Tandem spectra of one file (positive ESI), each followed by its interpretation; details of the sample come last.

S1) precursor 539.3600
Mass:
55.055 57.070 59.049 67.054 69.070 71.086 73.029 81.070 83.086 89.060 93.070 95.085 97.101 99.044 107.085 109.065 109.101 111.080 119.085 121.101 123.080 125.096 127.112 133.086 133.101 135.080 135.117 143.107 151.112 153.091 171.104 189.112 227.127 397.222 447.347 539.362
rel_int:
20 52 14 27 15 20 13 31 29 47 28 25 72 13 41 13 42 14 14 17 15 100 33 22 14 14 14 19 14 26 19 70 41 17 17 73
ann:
[C4H7+] [C4H9+] [C3H7O+] [C5H7+] [C5H9+] [C5H11+] [C3H5O2+] [C6H9+] [C6H11+] - [C7H9+] [C7H11+] [C7H13+] [C5H7O2+] [C8H11+] [C7H9O+] [C8H13+] [C7H11O+] [C9H11+] [C9H13+] - - [C8H15O+] - [C10H13+] [C9H11O+] [C10H15+] [C8H15O2+] [C10H15O+] [C9H13O2+] - [C9H17O4+] [C12H19O4+] [C21H33O7+] [C28H47O4+ (C2H4O4 lost)] [C30H51O8+ (precursor)]
Annotation: Tentative composition C30H51O8+. Confidence 0.88. tR 315 s.

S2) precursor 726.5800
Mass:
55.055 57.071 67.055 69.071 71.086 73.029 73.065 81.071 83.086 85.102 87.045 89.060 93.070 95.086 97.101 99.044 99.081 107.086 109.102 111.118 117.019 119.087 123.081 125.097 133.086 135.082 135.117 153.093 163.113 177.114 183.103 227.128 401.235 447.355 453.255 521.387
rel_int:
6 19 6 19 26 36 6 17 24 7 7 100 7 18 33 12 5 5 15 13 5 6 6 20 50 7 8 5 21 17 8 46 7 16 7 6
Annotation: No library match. No confident formula. By mass alone: 135.117 C10H15+, 135.082 C9H11O+, 119.087 C9H11+, 111.118 C8H15+, 109.102 C8H13+, 107.086 C8H11+, 97.101 C7H13+, 95.086 C7H11+, 93.070 C7H9+, 89.060 C4H9O2+, 87.045 C4H7O2+, 85.102 C6H13+, 83.086 C6H11+, 81.071 C6H9+, 73.065 C4H9O+, 73.029 C3H5O2+, 71.086 C5H11+, 69.071 C5H9+, 67.055 C5H7+, 57.071 C4H9+, 55.055 C4H7+. Possible markers: 89.060 (polyethylene glycol unit). tR 350 s.

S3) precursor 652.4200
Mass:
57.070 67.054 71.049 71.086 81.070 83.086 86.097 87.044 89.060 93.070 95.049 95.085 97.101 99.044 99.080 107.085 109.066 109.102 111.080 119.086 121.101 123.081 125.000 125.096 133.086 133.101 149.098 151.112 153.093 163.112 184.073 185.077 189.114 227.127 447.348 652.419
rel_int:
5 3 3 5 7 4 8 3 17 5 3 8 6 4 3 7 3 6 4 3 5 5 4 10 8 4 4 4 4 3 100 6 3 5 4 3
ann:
[C4H9+] - - [C5H11+] [C6H9+] - [C5H12N+] - [C4H9O2+] [C7H9+] - [C7H11+] [C7H13+] [C5H7O2+] - [C8H11+] - [C8H13+] - - [C9H13+] - - - [C6H13O3+] - - [C10H15O+] - - [C5H15NO4P+] - - [C12H19O4+] - [C32H63NO10P+ (precursor)]
Annotation: Tentative composition C32H63NO10P+. Likely class: Glycerophospholipids. Confidence 0.89. tR 317 s.

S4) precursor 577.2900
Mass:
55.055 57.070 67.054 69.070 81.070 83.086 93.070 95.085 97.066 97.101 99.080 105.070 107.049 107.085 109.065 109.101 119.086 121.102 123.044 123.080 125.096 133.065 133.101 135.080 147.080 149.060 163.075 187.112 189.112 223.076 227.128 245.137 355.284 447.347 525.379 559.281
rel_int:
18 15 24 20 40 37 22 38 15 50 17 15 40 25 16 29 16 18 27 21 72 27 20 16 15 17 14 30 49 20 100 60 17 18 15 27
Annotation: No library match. Formula candidates: C38H41O5+, score 0.31; C33H41N2O7+, score 0.23. Losses from the precursor: H2O to 559.281. By mass alone: 133.101 C10H13+, 119.086 C9H11+, 109.101 C8H13+, 107.085 C8H11+, 105.070 C8H9+, 97.101 C7H13+, 97.066 C6H9O+, 95.085 C7H11+, 93.070 C7H9+, 83.086 C6H11+, 81.070 C6H9+, 69.070 C5H9+, 67.054 C5H7+, 57.070 C4H9+, 55.055 C4H7+. tR 308 s.

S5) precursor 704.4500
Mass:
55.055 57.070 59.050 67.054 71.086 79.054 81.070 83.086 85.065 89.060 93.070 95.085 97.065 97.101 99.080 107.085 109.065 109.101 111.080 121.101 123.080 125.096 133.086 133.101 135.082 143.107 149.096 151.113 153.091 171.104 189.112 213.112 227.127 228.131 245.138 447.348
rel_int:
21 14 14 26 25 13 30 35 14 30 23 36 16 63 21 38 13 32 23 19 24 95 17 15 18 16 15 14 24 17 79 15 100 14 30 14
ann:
[C4H7+] [C4H9+] [C3H7O+] [C5H7+] [C5H11+] [C6H7+] [C6H9+] [C6H11+] [C5H9O+] - [C7H9+] [C7H11+] [C6H9O+] [C7H13+] [C6H11O+] [C8H11+] [C7H9O+] [C8H13+] [C7H11O+] [C9H13+] - - - [C10H13+] - [C8H15O2+] [C10H13O+] - [C9H13O2+] - [C9H17O4+] [C11H17O4+] [C12H19O4+] - [C12H21O5+] [C28H47O4+]
Annotation: Tentative composition C36H67NO10P+. This scan alone may not settle the call. Confidence 0.65. tR 312 s.

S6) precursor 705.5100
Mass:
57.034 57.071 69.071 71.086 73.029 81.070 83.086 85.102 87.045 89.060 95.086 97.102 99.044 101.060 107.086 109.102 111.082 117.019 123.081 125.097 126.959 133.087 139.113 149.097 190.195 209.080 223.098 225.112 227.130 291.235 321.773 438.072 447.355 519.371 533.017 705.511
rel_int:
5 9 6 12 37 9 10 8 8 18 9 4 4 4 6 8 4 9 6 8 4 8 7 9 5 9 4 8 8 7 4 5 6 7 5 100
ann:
[C3H5O+] [C4H9+] [C5H9+] [C5H11+] [C3H5O2+] [C6H9+] [C6H11+] [C6H13+] [C4H7O2+] [C4H9O2+] [C7H11+] [C7H13+] [C5H7O2+] [C5H9O2+] [C8H11+] [C8H13+] [C7H11O+] [C4H5O4+] - - - - - [C10H13O+] - [C11H13O4+] - [C12H17O4+] - - - - - - - [C36H74NaO11+ (precursor)]
Annotation: Tentative composition C36H74NaO11+. Another ion of the same compound would help confirm this. Confidence 0.72. tR 349 s.

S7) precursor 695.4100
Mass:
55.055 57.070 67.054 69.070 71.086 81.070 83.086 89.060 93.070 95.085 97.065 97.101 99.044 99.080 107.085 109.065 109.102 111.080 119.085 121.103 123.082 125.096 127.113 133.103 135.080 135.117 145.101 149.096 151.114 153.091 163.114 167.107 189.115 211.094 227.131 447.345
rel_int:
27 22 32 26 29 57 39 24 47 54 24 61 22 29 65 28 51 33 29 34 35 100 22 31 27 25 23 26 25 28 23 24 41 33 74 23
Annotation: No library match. No confident formula. By mass alone: 145.101 C11H13+, 135.117 C10H15+, 119.085 C9H11+, 109.102 C8H13+, 107.085 C8H11+, 97.101 C7H13+, 95.085 C7H11+, 93.070 C7H9+, 89.060 C4H9O2+, 83.086 C6H11+, 81.070 C6H9+, 71.086 C5H11+, 69.070 C5H9+, 67.054 C5H7+, 57.070 C4H9+, 55.055 C4H7+. Possible markers: 89.060 (polyethylene glycol unit). tR 323 s.

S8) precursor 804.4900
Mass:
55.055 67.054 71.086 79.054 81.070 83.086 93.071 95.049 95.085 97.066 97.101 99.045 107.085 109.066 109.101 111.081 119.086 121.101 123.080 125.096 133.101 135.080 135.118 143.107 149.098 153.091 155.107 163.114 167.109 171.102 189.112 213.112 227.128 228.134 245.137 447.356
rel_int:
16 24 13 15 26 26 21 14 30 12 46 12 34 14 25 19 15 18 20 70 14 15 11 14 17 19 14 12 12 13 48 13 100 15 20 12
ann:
[C4H7+] [C5H7+] [C5H11+] [C6H7+] [C6H9+] [C6H11+] [C7H9+] [C6H7O+] [C7H11+] [C6H9O+] [C7H13+] [C5H7O2+] [C8H11+] [C7H9O+] [C8H13+] [C7H11O+] [C9H11+] [C9H13+] - - [C10H13+] [C9H11O+] - [C8H15O2+] - [C9H13O2+] [C9H15O2+] - - [C9H15O3+] [C9H17O4+] [C11H17O4+] [C12H19O4+] - [C12H21O5+] -
Annotation: Tentative composition C44H70NO12+. Confidence 0.58. tR 308 s.
Ranked candidates for C44H69NO12 [M+H]+: 0.38 Antibiotic X-14667A, COC(C(C)C(=O)O)C(C)C1OC2(CCC(C)(C3CCC(C)(C4OC(C5OC(O)(COC(=O)NCCc6ccccc6)C(C)CC5C)CC4C)O3)O2)CC(O)C1C; 0.13 COC(C(C)C(=O)O)C(C)C1OC2(CCC(C)(C3CCC(C)(C4OC(C5OC(O)(COC(=O)NC(C)c6ccccc6)C(C)CC5C)CC4C)O3)O2)CC(O)C1C; 0.49 other

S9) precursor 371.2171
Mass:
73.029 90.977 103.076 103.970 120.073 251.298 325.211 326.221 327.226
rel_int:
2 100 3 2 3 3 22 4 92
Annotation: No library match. No confident formula. Losses from the precursor: CO2 to 327.226, CH2O2 to 325.211. tR 407 s.

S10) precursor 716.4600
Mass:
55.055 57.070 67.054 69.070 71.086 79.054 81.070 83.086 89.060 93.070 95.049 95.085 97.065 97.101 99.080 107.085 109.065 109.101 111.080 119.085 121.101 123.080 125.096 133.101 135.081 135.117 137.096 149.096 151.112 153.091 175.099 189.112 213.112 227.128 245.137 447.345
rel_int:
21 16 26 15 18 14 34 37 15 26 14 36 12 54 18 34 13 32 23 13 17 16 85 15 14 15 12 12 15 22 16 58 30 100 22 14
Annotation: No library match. Formula candidates: C37H66NO12+, score 0.10. By mass alone: 135.117 C10H15+, 133.101 C10H13+, 121.101 C9H13+, 119.085 C9H11+, 109.101 C8H13+, 107.085 C8H11+, 97.101 C7H13+, 95.085 C7H11+, 93.070 C7H9+, 89.060 C4H9O2+, 83.086 C6H11+, 81.070 C6H9+, 79.054 C6H7+, 71.086 C5H11+, 69.070 C5H9+, 67.054 C5H7+, 57.070 C4H9+, 55.055 C4H7+. tR 316 s.

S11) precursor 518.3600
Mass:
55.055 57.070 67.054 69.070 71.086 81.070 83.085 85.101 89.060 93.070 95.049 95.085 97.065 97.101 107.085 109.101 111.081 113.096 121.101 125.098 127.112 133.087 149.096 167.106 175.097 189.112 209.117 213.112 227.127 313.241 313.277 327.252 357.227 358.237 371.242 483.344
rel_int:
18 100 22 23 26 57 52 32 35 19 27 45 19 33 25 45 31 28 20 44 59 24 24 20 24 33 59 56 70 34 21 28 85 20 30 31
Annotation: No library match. Formula candidates: C27H53NO6P+, score 0.30. By mass alone: 121.101 C9H13+, 109.101 C8H13+, 107.085 C8H11+, 97.101 C7H13+, 95.085 C7H11+, 93.070 C7H9+, 89.060 C4H9O2+, 85.101 C6H13+, 83.085 C6H11+, 81.070 C6H9+, 71.086 C5H11+, 69.070 C5H9+, 67.054 C5H7+, 57.070 C4H9+, 55.055 C4H7+. Possible markers: 89.060 (polyethylene glycol unit). tR 335 s.

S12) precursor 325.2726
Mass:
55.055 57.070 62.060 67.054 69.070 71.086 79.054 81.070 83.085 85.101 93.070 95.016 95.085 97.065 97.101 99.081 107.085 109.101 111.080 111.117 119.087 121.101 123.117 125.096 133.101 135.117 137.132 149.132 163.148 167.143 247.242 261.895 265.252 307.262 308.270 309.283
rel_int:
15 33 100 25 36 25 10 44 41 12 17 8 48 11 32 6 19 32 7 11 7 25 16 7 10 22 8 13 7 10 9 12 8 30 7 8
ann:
[C4H7+] [C4H9+] - [C5H7+] [C5H9+] [C5H11+] [C6H7+] [C6H9+] [C6H11+] [C6H13+] [C7H9+] - [C7H11+] [C6H9O+] [C7H13+] [C6H11O+] [C8H11+] [C8H13+] [C7H11O+] [C8H15+] - [C9H13+] [C9H15+] - [C10H13+] [C10H15+] [C10H17+] [C11H17+] [C12H19+] [C11H19O+] [C18H31+ (C2H6O3 lost)] - [C18H33O+ (C2H4O2 lost)] [C20H35O2+ (H2O lost)] - -
Annotation: Ion formula C20H37O3+; adduct and structure open. Confidence 0.91. tR 330 s.

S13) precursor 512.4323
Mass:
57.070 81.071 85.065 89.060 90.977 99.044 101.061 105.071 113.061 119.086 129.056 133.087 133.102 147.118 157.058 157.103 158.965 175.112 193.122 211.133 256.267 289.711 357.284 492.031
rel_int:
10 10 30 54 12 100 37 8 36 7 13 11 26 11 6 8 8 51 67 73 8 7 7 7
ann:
[C4H9+] [C6H9+] [C5H9O+] - - [C5H7O2+] [C5H9O2+] [C8H9+] [C6H9O2+] [C9H11+] [C6H9O3+] - - [C11H15+] - - - [C12H15O+] [C12H17O2+] [C12H19O3+] - - - -
Annotation: Ion C30H58NO5+, likely [M+NH4]+ of C30H54O5; structure open. Confidence 0.75. tR 365 s.

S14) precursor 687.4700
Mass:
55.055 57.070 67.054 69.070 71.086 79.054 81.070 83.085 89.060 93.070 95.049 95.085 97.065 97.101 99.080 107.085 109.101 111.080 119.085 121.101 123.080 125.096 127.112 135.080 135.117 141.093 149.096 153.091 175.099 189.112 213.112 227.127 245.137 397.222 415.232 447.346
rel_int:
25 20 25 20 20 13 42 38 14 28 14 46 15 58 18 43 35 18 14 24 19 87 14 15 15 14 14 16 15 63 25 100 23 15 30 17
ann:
[C4H7+] [C4H9+] [C5H7+] [C5H9+] [C5H11+] [C6H7+] [C6H9+] [C6H11+] - [C7H9+] [C6H7O+] [C7H11+] [C6H9O+] [C7H13+] [C6H11O+] [C8H11+] [C8H13+] [C7H11O+] [C9H11+] [C9H13+] - - [C8H15O+] [C9H11O+] [C10H15+] - [C10H13O+] [C9H13O2+] - [C9H17O4+] [C11H17O4+] [C12H19O4+] [C12H21O5+] [C21H33O7+] [C21H35O8+] [C28H47O4+]
Annotation: Tentative composition C37H67O11+. tR 328 s.

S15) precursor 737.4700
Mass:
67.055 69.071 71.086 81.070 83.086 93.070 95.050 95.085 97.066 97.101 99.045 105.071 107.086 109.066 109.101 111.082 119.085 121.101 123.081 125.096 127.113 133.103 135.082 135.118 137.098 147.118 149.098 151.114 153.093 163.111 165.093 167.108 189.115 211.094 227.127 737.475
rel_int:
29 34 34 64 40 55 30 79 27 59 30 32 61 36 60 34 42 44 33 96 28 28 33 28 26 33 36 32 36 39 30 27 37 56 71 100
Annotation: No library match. No confident formula. By mass alone: 121.101 C9H13+, 119.085 C9H11+, 111.082 C7H11O+, 109.101 C8H13+, 109.066 C7H9O+, 107.086 C8H11+, 105.071 C8H9+, 99.045 C5H7O2+, 97.101 C7H13+, 97.066 C6H9O+, 95.085 C7H11+, 95.050 C6H7O+, 93.070 C7H9+, 83.086 C6H11+, 81.070 C6H9+, 71.086 C5H11+, 69.071 C5H9+, 67.055 C5H7+. tR 333 s.

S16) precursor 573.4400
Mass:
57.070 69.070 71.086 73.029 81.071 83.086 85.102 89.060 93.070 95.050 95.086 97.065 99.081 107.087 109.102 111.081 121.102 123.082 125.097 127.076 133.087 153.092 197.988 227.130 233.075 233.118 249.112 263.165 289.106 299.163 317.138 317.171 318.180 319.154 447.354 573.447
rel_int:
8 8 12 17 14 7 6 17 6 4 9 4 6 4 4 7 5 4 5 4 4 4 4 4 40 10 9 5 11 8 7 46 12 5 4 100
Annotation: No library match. No confident formula. By mass alone: 127.076 C7H11O2+, 121.102 C9H13+, 109.102 C8H13+, 107.087 C8H11+, 97.065 C6H9O+, 95.086 C7H11+, 95.050 C6H7O+, 93.070 C7H9+, 89.060 C4H9O2+, 85.102 C6H13+, 83.086 C6H11+, 81.071 C6H9+, 73.029 C3H5O2+, 71.086 C5H11+, 69.070 C5H9+, 57.070 C4H9+. Possible markers: 89.060 (polyethylene glycol unit). tR 350 s.

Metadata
Sample origin: Homo sapiens
Mass spectrometer: Q Exactive
Preparation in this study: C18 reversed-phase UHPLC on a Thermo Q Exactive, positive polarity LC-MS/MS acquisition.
Material: feces
Method: C18 RP-UHPLC, positive mode, Q Exactive
Dataset: ONR HumanStudy
